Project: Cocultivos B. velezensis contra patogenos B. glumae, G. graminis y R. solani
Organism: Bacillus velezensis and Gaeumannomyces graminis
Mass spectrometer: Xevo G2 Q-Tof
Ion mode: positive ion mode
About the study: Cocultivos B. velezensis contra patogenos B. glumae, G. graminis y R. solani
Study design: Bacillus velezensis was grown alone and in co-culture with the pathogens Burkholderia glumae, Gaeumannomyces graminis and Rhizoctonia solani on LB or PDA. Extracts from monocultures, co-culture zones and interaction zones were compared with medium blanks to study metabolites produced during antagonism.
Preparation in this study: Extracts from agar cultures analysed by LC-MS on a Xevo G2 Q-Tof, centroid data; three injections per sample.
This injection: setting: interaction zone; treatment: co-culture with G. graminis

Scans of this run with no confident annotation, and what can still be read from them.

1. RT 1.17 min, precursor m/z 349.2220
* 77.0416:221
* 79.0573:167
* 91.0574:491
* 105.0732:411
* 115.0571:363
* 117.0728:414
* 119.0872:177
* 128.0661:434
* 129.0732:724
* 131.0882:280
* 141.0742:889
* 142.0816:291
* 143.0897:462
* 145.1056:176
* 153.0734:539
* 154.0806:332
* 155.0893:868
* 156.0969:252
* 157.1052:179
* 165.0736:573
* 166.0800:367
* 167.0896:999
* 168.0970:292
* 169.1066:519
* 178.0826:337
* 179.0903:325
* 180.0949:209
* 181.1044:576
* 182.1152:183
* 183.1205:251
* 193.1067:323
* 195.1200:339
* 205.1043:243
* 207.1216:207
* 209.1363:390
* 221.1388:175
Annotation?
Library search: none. Candidate ion formulas, none certain: C21H33O2S+ 0.14.

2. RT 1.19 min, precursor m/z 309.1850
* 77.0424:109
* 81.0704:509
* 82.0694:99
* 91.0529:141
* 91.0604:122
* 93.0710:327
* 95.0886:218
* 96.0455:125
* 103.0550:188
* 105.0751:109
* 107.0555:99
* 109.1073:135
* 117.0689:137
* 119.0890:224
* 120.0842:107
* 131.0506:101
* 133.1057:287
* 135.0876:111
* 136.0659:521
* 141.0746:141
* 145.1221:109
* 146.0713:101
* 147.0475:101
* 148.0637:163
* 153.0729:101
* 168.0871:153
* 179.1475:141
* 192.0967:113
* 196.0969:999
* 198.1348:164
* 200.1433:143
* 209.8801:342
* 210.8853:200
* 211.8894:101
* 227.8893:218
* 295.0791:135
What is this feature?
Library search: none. No confident formula. Low-mass fragments fit 103.0550 C8H7+, 96.0455 C5H6NO+, 93.0710 C7H9+, 81.0704 C6H9+.

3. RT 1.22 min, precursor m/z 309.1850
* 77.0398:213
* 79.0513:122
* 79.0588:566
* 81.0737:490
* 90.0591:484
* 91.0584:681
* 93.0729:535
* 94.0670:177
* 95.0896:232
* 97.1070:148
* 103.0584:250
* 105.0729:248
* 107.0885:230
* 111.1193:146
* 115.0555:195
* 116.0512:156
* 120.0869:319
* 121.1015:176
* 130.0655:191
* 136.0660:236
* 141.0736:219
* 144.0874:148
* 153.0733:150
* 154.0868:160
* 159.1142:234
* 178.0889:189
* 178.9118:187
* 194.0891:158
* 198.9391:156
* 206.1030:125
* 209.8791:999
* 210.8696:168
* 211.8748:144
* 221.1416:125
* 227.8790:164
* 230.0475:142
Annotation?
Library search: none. No confident formula. Low-mass fragments fit 159.1142 C7H15N2O2+, 130.0655 C9H8N+, 121.1015 C9H13+, 115.0555 C9H7+, 77.0398 C6H5+. Often a marker: 130.0655 (indole methylene); isomers are possible.

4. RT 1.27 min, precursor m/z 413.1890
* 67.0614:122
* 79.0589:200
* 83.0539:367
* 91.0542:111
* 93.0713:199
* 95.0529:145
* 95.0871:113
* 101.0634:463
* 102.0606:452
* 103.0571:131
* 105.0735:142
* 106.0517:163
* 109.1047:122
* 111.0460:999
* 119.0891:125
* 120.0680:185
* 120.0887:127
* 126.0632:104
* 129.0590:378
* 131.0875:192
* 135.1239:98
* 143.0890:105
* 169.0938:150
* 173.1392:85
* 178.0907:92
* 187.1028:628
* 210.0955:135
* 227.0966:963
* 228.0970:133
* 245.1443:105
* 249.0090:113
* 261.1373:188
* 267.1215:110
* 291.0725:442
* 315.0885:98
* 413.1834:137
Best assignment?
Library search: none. No confident formula. Low-mass fragments fit 93.0713 C7H9+, 91.0542 C7H7+.

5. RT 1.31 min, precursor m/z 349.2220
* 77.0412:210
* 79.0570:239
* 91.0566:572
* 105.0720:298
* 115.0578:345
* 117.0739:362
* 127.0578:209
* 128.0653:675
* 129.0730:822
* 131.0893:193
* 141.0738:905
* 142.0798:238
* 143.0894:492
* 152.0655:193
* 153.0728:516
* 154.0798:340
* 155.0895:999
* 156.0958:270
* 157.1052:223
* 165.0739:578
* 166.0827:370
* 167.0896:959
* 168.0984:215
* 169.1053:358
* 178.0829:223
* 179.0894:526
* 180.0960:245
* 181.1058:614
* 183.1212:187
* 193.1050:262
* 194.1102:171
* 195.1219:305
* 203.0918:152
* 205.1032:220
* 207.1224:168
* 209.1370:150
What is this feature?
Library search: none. Candidate ion formulas, none certain: C21H33O2S+ 0.24.

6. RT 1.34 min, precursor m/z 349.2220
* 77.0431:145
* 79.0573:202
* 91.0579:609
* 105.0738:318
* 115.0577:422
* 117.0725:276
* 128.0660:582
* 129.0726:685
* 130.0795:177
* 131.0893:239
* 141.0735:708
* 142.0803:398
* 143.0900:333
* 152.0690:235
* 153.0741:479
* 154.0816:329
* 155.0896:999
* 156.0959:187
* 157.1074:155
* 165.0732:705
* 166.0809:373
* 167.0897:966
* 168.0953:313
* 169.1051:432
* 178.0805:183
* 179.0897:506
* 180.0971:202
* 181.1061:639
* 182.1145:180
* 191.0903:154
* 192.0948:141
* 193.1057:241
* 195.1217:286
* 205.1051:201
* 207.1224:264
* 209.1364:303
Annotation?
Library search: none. Candidate ion formulas, none certain: C21H33O2S+ 0.70. Assuming C21H33O2S+: peaks explained: 209.1364 C13H21S+, 207.1224 C13H19S+, 205.1051 C13H17S+, 195.1217 C12H19S+, 193.1057 C12H17S+, 191.0903 C12H15S+, 181.1061 C11H17S+, 179.0897 C11H15S+, 169.1051 C10H17S+, 167.0897 C10H15S+, 155.0896 C9H15S+, 153.0741 C9H13S+, 143.0900 C8H15S+, 141.0735 C8H13S+, 131.0893 C7H15S+, 115.0577 C6H11S+, 105.0738 C5H13S+, 91.0579 C4H11S+, 77.0431 C3H9S+.

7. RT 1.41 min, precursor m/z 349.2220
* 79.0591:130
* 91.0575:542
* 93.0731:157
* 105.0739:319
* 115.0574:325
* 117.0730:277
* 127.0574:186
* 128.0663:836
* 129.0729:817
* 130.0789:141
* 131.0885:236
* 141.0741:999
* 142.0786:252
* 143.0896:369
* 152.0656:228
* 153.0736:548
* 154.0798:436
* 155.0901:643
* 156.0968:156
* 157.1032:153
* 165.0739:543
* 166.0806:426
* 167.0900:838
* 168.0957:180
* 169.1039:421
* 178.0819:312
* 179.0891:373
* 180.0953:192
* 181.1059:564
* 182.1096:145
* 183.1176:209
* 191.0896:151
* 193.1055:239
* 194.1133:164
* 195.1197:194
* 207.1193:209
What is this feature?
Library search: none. Candidate ion formulas, none certain: C21H33O2S+ 0.12.

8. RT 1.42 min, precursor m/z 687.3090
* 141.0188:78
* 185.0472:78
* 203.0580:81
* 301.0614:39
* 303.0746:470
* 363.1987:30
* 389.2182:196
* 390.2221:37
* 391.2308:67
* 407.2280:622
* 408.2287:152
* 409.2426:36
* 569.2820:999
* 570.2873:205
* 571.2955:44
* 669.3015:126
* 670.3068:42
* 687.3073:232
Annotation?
The ion is C34H48NaO13+.

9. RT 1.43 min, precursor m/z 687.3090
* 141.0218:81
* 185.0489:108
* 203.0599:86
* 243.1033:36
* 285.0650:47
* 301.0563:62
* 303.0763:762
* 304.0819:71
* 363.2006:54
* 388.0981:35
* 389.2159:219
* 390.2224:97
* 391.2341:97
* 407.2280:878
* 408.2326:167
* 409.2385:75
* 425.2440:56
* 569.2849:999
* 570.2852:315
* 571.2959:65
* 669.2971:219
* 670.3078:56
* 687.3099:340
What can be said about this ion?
The ion is C34H48NaO13+.

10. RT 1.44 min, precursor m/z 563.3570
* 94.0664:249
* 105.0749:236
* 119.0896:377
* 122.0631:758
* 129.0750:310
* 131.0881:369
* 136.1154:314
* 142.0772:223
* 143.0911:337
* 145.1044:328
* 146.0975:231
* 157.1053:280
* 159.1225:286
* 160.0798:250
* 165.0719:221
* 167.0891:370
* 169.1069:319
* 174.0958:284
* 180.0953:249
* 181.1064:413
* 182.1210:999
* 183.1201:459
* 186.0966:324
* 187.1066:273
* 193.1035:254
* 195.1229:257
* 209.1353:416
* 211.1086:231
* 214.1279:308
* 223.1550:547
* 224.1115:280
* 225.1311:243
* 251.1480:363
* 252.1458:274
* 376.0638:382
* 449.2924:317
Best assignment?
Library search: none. No confident formula. Low-mass fragments fit 146.0975 C10H12N+, 94.0664 C6H8N+.

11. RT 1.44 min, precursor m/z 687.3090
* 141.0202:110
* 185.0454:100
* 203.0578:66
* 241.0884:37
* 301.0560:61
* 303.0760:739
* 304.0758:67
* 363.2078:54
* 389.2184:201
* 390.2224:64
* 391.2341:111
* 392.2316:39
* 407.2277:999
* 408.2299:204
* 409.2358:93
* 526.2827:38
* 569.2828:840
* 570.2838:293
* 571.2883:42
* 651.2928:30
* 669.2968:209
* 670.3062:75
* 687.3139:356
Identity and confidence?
[M+Na]+ of C34H48O13; a weak lead is CC1CCCC=CC=CC(O)CC(O)CC=CC=CC(OC2OC(COC(=O)CCC(=O)O)C(O)C(O)C2O)CC=CC=CC(=O)O1 or something close to it.

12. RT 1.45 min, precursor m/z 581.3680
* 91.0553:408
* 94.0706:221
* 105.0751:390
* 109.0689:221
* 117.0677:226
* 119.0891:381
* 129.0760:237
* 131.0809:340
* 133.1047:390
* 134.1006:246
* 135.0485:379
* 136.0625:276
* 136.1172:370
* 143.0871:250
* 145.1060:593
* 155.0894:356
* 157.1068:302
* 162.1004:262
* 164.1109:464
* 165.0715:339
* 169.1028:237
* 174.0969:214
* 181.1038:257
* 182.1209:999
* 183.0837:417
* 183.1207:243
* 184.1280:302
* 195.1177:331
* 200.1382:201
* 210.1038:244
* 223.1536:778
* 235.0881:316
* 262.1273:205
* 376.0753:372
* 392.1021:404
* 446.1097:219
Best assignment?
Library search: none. No confident formula. Low-mass fragments fit 169.1028 C13H13+, 143.0871 C11H11+, 91.0553 C7H7+. Often a marker: 91.0553 (benzyl or tropylium); isomers are possible.

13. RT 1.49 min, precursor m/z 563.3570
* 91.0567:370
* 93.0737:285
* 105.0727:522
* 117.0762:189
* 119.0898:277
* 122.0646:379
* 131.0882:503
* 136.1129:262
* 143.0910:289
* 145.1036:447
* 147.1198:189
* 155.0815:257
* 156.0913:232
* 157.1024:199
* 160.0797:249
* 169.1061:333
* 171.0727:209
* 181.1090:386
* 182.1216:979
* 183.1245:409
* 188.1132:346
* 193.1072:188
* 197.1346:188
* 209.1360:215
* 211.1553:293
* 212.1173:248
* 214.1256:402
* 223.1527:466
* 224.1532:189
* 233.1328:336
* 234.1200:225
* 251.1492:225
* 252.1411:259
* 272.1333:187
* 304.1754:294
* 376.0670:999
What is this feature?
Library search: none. No confident formula. Low-mass fragments fit 157.1024 C12H13+, 136.1129 C9H14N+.

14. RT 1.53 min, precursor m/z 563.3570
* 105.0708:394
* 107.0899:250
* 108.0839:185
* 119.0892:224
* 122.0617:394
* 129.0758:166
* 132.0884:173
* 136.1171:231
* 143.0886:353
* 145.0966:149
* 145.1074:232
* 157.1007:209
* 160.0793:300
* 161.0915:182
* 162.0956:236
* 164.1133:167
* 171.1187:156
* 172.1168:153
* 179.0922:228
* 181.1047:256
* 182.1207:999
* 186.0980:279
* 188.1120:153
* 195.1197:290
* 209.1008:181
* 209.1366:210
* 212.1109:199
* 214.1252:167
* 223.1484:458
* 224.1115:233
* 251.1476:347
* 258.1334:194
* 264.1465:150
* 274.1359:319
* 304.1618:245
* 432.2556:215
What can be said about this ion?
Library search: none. No confident formula. Low-mass fragments fit 171.1187 C13H15+, 105.0708 C8H9+.

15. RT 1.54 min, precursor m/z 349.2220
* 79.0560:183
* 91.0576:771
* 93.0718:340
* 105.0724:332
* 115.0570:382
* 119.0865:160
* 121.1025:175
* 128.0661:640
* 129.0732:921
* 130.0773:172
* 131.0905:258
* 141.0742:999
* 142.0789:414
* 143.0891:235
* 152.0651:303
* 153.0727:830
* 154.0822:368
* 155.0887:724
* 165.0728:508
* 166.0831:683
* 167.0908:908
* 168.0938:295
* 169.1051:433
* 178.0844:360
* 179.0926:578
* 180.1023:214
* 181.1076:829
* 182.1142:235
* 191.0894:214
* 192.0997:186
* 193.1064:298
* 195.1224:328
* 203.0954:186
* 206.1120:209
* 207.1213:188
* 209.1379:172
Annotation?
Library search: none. No confident formula. Low-mass fragments fit 121.1025 C9H13+, 119.0865 C9H11+.

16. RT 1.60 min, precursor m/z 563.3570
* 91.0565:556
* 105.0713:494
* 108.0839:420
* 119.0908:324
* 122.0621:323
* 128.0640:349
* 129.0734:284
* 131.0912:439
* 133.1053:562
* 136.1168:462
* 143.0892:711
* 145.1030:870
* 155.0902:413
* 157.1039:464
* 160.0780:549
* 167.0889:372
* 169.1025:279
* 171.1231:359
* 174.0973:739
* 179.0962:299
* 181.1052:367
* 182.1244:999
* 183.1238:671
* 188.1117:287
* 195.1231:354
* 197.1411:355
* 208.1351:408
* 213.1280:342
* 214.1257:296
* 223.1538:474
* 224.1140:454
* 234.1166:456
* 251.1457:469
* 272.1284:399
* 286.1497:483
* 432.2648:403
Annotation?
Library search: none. No confident formula. Low-mass fragments fit 169.1025 C13H13+, 105.0713 C8H9+.
